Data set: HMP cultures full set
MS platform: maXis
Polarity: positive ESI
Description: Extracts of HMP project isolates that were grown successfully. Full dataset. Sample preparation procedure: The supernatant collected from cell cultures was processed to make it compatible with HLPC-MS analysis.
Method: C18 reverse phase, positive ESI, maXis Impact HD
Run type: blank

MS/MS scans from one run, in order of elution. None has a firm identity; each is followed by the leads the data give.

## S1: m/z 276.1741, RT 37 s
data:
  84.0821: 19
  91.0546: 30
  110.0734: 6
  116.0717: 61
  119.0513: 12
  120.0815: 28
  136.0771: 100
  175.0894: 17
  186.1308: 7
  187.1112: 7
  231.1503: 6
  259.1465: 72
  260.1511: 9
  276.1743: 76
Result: Mass differences fit NH3 to 259.1465. Fragments with one fitting formula: 120.0815 C8H10N+, 91.0546 C7H7+. Commonly read as 120.0815 (phenylalanine immonium), 91.0546 (benzyl or tropylium), though other structures fit.

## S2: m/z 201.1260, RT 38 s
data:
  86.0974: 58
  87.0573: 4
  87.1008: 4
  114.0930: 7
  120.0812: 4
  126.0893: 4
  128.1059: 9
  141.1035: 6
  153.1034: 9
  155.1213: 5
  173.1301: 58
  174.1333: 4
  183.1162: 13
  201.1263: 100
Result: Mass differences fit H2O to 183.1162, CO to 173.1301, C2H4O2 to 141.1035. Fragments with one fitting formula: 86.0974 C5H12N+. Commonly read as 86.0974 (leucine or isoleucine immonium), though other structures fit.

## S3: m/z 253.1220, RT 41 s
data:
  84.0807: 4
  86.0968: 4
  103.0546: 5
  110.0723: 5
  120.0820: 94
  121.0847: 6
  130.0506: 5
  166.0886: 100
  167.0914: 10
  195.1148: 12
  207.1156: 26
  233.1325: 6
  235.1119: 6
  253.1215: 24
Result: Mass differences fit CH2O2 to 207.1156. Fragments with one fitting formula: 103.0546 C8H7+.

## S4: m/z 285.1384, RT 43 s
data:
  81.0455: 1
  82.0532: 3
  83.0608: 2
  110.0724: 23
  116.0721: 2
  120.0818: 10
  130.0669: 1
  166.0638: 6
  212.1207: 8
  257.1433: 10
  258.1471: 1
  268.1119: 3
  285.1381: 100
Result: Ranked ion formulas (unconfirmed): C17H18FN2O+ 0.13. Mass differences fit NH3 to 268.1119, CO to 257.1433. Fragments with one fitting formula: 83.0608 C4H7N2+.

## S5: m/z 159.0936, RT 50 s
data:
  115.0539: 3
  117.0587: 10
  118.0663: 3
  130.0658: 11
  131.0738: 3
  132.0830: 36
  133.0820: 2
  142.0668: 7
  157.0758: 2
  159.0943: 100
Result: Mass differences fit NH3 to 142.0668, HCN to 132.0830. Fragments with one fitting formula: 130.0658 C9H8N+. Commonly read as 130.0658 (indole methylene), though other structures fit.

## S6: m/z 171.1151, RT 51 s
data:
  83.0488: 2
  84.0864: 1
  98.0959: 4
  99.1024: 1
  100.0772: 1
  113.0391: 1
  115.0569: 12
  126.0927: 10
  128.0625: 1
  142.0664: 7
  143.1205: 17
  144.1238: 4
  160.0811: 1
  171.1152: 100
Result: Mass differences fit CO to 143.1205, CH3NO to 126.0927.

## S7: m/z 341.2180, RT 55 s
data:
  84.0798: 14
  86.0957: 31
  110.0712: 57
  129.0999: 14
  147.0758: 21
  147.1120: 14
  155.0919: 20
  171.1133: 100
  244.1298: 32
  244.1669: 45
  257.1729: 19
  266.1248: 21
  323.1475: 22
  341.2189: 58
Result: The ion at 171.1133 would be the monomer if this is a proton-bound dimer. Ranked ion formulas (unconfirmed): C16H29N4O4+ 0.66. Top candidate: [M+H]+ of C16H28N4O4. Under C16H29N4O4+: main product ions: 257.1729 C14H25O4+, 244.1298 C10H18N3O4+, 171.1133 C8H15N2O2+, 155.0919 C6H11N4O+, 147.1120 C6H15N2O2+, 147.0758 C5H11N2O3+, 110.0712 C5H8N3+, 86.0957 C5H12N+, 84.0798 C5H10N+.

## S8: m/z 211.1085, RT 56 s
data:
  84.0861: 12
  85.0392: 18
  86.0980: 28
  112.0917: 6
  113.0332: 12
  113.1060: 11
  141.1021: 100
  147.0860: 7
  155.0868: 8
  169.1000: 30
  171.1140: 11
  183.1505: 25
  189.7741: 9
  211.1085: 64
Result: Likely formula C10H14N2O3 ([M+H]+, ion C10H15N2O3+). This scan alone may not settle the call. Confidence 0.72.
Assigned peaks: 211.1085: C10H15N2O3+ (precursor) | 141.1021: C7H13N2O+ loss of C3H2O2 | 113.1060: C6H13N2+ loss of C4H2O3 | 113.0332: C4H5N2O2+ loss of C6H10O | 85.0392: C3H5N2O+

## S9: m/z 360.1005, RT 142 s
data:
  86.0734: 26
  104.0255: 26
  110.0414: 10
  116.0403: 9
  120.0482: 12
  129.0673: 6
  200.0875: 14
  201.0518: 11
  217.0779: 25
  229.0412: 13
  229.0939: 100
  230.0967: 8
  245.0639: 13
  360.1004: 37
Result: Ranked ion formulas (unconfirmed): C15H17F3N3O2S+ 0.63. Top candidate: [M+H]+ of C15H16F3N3O2S. Under C15H17F3N3O2S+: main product ions: 229.0939 C11H12F3N2+, 229.0412 C12H9N2OS+, 120.0482 C4H10NOS+, 110.0414 C3H6F2NO+.

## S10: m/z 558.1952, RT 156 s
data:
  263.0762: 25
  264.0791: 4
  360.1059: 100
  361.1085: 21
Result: Ranked ion formulas (unconfirmed): C28H32NO11+ 0.24.

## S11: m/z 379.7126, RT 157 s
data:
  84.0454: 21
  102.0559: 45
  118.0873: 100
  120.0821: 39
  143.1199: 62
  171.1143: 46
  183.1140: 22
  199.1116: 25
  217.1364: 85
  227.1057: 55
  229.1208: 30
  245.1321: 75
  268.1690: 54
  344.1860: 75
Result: Fragments with one fitting formula: 102.0559 C4H8NO2+, 84.0454 C4H6NO+. Commonly read as 84.0454 (glutamate or glutamine fragment), though other structures fit.

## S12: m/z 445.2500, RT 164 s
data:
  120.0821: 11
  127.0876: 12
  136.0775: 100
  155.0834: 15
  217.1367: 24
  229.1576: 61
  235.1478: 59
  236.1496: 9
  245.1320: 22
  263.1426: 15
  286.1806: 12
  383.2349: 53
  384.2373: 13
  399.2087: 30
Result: Mass differences fit C2H6O to 399.2087.

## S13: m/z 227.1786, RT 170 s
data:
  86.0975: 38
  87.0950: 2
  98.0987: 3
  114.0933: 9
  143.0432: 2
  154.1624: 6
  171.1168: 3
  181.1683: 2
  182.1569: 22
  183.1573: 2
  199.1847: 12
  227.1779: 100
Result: Mass differences fit CH3NO to 182.1569. Fragments with one fitting formula: 171.1168 C13H15+.

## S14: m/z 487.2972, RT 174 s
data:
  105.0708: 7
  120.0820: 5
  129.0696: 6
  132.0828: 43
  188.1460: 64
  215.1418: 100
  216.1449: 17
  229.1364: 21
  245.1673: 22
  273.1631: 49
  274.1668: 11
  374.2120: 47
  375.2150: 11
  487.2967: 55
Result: Ranked ion formulas (unconfirmed): C28H43N2O3S+ 0.43. Fragments with one fitting formula: 129.0696 C10H9+.

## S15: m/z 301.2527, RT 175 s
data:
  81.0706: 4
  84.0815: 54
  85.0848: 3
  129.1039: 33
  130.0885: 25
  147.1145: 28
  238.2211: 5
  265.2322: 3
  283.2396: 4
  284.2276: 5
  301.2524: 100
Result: Fragments with one fitting formula: 84.0815 C5H10N+, 81.0706 C6H9+. Commonly read as 84.0815 (lysine or pipecolate immonium), though other structures fit.

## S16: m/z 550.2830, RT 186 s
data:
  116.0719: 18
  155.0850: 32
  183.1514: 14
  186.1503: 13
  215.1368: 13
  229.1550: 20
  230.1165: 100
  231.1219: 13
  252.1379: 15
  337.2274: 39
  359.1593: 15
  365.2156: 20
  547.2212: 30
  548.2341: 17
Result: Fragments with one fitting formula: 155.0850 C12H11+.

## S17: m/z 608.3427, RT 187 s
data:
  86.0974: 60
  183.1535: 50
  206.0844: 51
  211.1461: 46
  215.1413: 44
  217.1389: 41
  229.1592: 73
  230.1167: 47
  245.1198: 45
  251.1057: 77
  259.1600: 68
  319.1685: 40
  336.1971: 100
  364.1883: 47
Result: Fragments with one fitting formula: 86.0974 C5H12N+. Commonly read as 86.0974 (leucine or isoleucine immonium), though other structures fit.

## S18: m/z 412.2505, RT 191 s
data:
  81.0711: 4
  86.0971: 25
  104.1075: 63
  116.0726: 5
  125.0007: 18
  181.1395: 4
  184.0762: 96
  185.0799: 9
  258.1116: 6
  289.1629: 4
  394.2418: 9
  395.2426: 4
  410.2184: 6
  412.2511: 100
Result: Fragments with one fitting formula: 104.1075 C5H14NO+, 86.0971 C5H12N+. Commonly read as 104.1075 (choline), though other structures fit.

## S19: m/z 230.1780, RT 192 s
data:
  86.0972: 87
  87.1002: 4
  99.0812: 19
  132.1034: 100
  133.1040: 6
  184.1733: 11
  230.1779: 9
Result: Mass differences fit CH2O2 to 184.1733.

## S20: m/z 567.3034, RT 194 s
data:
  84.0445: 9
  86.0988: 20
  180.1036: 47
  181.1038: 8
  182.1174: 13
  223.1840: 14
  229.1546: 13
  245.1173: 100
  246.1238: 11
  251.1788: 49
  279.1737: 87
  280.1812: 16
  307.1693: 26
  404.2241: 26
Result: Fragments with one fitting formula: 84.0445 C4H6NO+.

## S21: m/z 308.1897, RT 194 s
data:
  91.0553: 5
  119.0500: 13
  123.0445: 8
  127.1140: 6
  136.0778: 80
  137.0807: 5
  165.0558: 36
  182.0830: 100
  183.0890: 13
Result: Ranked ion formulas (unconfirmed): C14H30NO4S+ 0.52. Top candidate: [M+H]+ of C14H29NO4S. Under C14H30NO4S+: fragments: 182.0830 C6H16NO3S+, 136.0778 C5H14NOS+, 123.0445 C7H7O2+, 119.0500 C8H7O+.

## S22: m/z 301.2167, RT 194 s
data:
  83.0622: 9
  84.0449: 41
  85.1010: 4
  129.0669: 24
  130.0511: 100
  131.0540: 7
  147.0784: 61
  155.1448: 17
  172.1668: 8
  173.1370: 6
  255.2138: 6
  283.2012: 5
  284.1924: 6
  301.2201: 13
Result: Ion formula probably C20H29O2+. The call may need more than this one scan. Much of the strong signal is not assigned to this ion.

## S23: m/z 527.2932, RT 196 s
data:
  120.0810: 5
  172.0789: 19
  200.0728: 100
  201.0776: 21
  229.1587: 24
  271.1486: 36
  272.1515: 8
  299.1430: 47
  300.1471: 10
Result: Ranked ion formulas (unconfirmed): C30H43N2O4S+ 0.13. Fragments with one fitting formula: 120.0810 C8H10N+.

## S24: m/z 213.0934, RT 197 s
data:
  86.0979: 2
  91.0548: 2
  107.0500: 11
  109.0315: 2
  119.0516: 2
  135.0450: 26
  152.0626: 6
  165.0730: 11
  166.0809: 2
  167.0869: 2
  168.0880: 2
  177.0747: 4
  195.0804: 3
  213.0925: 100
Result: Fragments with one fitting formula: 107.0500 C7H7O+, 91.0548 C7H7+.

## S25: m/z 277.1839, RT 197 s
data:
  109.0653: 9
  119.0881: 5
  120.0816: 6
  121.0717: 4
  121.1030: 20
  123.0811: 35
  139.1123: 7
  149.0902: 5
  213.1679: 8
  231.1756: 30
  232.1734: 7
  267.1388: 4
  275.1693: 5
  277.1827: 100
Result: Mass differences fit CH2O2 + H2O to 213.1679.

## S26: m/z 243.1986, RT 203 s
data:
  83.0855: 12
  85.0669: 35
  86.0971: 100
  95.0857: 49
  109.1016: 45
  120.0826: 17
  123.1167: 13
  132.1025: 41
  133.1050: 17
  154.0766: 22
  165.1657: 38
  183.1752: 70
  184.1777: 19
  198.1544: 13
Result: No annotation.

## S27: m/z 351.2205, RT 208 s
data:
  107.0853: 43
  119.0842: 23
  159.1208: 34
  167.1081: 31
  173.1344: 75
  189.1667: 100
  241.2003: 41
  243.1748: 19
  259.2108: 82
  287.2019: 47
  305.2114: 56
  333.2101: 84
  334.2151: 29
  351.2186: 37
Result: Mass differences fit H2O to 333.2101, CH2O2 + H2O to 287.2019, C6H10O5 to 189.1667. Fragments with one fitting formula: 107.0853 C8H11+.

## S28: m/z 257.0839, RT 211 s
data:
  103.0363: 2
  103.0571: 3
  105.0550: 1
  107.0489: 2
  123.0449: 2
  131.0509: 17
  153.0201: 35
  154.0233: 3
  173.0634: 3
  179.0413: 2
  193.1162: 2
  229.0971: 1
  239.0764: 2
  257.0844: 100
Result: Ranked ion formulas (unconfirmed): C12H17O4S+ 0.89. Top candidate: [M+H]+ of C12H16O4S. Under C12H17O4S+: assigned ions: 173.0634 C8H13O2S+, 153.0201 C4H9O4S+, 131.0509 C6H11OS+, 123.0449 C7H7O2+, 107.0489 C7H7O+, 105.0550 C4H9O3+, 103.0571 C5H11S+.

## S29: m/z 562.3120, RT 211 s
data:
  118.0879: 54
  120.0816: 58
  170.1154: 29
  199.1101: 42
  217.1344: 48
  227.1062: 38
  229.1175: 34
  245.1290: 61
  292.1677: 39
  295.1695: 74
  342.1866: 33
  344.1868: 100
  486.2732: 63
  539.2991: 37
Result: Fragments with one fitting formula: 120.0816 C8H10N+. Commonly read as 120.0816 (phenylalanine immonium), though other structures fit.
